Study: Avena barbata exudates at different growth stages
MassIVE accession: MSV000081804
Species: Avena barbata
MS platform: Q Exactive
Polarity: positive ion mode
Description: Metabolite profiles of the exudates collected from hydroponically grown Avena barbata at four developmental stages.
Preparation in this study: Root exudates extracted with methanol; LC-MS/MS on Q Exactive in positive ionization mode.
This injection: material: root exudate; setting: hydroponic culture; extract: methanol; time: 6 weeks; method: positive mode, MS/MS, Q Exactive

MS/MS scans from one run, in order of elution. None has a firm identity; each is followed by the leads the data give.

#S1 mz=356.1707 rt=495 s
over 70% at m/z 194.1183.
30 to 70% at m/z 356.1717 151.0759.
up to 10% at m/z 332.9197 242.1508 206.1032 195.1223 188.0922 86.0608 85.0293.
Low-mass fragments fit 85.0293 C4H5O2+. Formula: undetermined. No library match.

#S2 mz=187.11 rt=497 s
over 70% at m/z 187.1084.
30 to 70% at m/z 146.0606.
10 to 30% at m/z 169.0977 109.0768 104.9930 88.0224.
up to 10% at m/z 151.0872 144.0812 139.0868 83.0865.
Low-mass fragments fit 144.0812 C10H10N+, 109.0768 C6H9N2+, 83.0865 C6H11+. Formula: undetermined. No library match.

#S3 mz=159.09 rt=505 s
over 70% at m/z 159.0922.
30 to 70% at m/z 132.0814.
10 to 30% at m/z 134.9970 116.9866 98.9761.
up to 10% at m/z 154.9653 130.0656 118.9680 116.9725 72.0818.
Formula: undetermined. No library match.
